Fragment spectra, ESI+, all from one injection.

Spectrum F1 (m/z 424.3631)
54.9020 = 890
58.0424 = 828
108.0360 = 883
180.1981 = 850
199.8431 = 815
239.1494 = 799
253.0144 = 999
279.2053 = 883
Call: Tentative composition C22H50NO6+. Some main peaks are unassigned, so the spectrum may be mixed. tR 13.2 min. Collision energy 30.

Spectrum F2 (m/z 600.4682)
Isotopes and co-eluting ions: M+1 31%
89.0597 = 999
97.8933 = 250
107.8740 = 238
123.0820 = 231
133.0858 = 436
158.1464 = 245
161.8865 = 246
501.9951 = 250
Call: [M+NH4]+ of C30H62O10; probably Polidocanol, CCCCCCCCCCCCOCCOCCOCCOCCOCCOCCOCCOCCOCCO or a near isomer. Some main peaks are unassigned, so the spectrum may be mixed. tR 13.5 min. Collision energy 30.

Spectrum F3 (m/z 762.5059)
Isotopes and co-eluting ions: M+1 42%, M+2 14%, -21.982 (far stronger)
120.9661 = 98
164.0082 = 147 = C2H8NNaO4P+
184.0731 = 999
185.0766 = 346
186.0777 = 328
187.0812 = 50
368.0419 = 38
621.4859 = 266
719.4612 = 39
Call: Tentative composition C41H74NNaO8P+. tR 11.7 min. Collision energy 30.

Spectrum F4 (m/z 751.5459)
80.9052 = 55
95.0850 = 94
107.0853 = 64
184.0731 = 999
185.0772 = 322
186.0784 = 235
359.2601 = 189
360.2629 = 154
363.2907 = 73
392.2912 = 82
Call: Ion formula C43H77NO7P+; adduct and structure open. Likely class: Glycerophospholipids. What was isolated is the M+1 isotope of that ion. tR 14.0 min. Collision energy 30.

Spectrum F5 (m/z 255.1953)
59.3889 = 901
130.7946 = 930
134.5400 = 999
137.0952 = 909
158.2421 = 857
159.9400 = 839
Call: Ion formula C15H27O3+; adduct and structure open. This scan alone may not settle the call. Some main peaks are unassigned, so the spectrum may be mixed. The spectrum may be mixed. tR 12.1 min. Collision energy 30.

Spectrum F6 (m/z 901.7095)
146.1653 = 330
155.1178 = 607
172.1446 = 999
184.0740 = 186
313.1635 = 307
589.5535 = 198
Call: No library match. Formula: undetermined. Low-mass fragments fit 172.1446 C8H18N3O+, 155.1178 C8H15N2O+, 146.1653 C7H20N3+. tR 14.3 min. Collision energy 30.

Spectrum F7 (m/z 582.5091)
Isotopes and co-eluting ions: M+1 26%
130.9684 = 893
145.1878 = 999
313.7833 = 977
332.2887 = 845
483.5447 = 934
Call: Likely inorganic or metal-containing ion. tR 14.5 min. Collision energy 30.

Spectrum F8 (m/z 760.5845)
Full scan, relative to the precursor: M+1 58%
135.5002 = 27
184.0731 = 999 = C5H15NO4P+
620.2617 = 24
Call: C42H83NO8P+; most likely C42H82NO8P as [M+H]+. No structure assigned. This scan alone may not settle the call. tR 12.4 min. Collision energy 30.

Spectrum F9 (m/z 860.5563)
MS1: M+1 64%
162.9562 = 934 = C2H5KO4P+
184.0737 = 684
801.4919 = 999
860.5573 = 635 = precursor
Call: Ion formula C47H84KNO8P+; adduct and structure open. This ion alone may not settle the call. tR 12.7 min. Collision energy 30.

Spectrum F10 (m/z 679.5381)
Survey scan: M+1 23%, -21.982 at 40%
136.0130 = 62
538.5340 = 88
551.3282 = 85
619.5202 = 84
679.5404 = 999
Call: Tentative composition C39H74NaO7+. What was isolated is the M+2 isotope of that ion. tR 15.0 min. Collision energy 30.

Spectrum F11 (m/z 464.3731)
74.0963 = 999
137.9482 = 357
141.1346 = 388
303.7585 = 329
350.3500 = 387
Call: Tentative composition C28H50NO4+. Some main peaks are unassigned, so the spectrum may be mixed. The spectrum may be mixed. tR 15.8 min. Collision energy 30.

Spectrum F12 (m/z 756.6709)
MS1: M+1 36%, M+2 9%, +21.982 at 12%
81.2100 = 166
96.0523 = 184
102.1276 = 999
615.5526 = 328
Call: Tentative composition C45H90NO7+. This scan alone may not settle the call. tR 15.0 min. Collision energy 30.

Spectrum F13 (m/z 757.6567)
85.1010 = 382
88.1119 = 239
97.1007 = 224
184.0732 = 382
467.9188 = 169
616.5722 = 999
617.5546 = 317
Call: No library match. Formula: undetermined. Low-mass fragments fit 97.1007 C7H13+, 88.1119 C5H14N+, 85.1010 C6H13+. The spectrum may be mixed. tR 16.0 min. Collision energy 30.

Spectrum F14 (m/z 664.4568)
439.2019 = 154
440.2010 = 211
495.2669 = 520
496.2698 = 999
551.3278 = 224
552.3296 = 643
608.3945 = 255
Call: Ion formula C42H64O4P+; adduct and structure open. What was isolated is the M+1 isotope of that ion. The spectrum may be mixed. tR 14.9 min. Collision energy 30.

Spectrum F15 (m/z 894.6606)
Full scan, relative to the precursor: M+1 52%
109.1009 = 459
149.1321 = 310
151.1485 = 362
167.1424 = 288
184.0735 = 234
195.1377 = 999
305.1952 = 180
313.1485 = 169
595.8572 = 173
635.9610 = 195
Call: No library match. Formula: undetermined. Low-mass fragments fit 167.1424 C11H19O+, 149.1321 C11H17+, 109.1009 C8H13+. tR 14.6 min. Collision energy 30.

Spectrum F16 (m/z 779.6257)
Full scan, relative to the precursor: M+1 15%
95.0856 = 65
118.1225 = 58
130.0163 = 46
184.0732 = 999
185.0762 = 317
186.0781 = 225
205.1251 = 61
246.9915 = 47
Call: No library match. Formula: undetermined. Low-mass fragments fit 118.1225 C6H16NO+, 95.0856 C7H11+. tR 15.9 min. Collision energy 30.

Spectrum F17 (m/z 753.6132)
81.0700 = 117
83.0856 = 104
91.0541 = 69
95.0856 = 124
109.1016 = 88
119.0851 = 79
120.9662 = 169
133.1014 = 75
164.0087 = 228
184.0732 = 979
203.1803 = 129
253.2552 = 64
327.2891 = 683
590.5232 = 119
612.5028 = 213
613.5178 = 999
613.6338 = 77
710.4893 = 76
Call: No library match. Formula: undetermined. Low-mass fragments fit 119.0851 C9H11+, 95.0856 C7H11+, 91.0541 C7H7+, 83.0856 C6H11+, 81.0700 C6H9+. The spectrum may be mixed. tR 12.9 min. Collision energy 30.

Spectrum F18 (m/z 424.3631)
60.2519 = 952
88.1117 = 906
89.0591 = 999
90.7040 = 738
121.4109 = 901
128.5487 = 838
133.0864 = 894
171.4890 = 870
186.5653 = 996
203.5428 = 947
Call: Tentative composition C22H50NO6+. Some main peaks are unassigned, so the spectrum may be mixed. The spectrum may be mixed. tR 15.4 min. Collision energy 30.

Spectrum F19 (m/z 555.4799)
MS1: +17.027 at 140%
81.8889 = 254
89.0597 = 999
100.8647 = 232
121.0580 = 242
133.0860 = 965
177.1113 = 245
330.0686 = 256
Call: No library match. Formula: undetermined. Low-mass fragments fit 133.0860 C6H13O3+, 89.0597 C4H9O2+. Possible markers: 133.0860 (polyethylene glycol unit), 89.0597 (polyethylene glycol unit). tR 15.3 min. Collision energy 30.

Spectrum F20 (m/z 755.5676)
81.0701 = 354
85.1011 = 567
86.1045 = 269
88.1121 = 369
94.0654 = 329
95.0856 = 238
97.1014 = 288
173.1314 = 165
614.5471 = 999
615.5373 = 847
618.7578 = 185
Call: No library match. Formula candidates: C44H75N4O6+ (score 0.09, explains 80%). Mass differences fit C2H8NO4P to 614.5471. Low-mass fragments fit 97.1014 C7H13+, 95.0856 C7H11+, 94.0654 C6H8N+, 88.1121 C5H14N+, 85.1011 C6H13+, 81.0701 C6H9+. tR 14.2 min. Collision energy 30.

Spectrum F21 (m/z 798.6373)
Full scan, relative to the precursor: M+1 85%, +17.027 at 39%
184.0733 = 999 = C5H15NO4P+
296.9113 = 39
507.6983 = 36
Call: Likely the lipid PC O-38:3 (C46H88NO7P, [M+H]+). tR 15.0 min. Collision energy 30.

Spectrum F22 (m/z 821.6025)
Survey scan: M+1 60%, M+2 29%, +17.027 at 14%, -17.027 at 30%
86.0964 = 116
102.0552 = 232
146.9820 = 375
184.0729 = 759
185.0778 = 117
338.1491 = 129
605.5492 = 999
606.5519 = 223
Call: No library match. Formula: undetermined. Low-mass fragments fit 102.0552 C4H8NO2+, 86.0964 C5H12N+. tR 13.6 min. Collision energy 30.

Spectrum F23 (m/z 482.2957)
89.0594 = 999 = C4H9O2+
103.1219 = 151
133.0863 = 939 = C6H13O3+
134.1800 = 168
283.1752 = 436 = C12H27O7+
Call: Ion formula C22H44NO10+; adduct and structure open. This scan alone may not settle the call. The spectrum may be mixed. tR 15.7 min. Collision energy 30.

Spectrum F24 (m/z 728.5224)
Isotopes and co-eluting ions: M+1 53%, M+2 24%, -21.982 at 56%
84.7508 = 136
84.9478 = 135
95.0861 = 202 = C7H11+
131.2909 = 138
142.6070 = 142
316.4468 = 150
587.5042 = 999
Call: Tentative composition C40H75NO8P+. tR 11.8 min. Collision energy 30.

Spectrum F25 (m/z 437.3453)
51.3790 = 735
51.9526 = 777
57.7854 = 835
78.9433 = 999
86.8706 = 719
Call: Ion formula C26H46NO4+; adduct and structure open. What was isolated is the M+1 isotope of that ion. tR 14.1 min. Collision energy 30.

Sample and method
Organism: Caenorhabditis elegans
Acquired on: Thermo Orbitrap ID-X Tribrid
Run details: material: whole worms (day 1 adults); time: day 1 adult; method: positive mode lipidomics, C18; genotype: osm-8(dr170) ptr-23(dr180) double mutant; medium: NGM plates with OP50, 51 mM NaCl; sample source: C.Elegans tissue
Project: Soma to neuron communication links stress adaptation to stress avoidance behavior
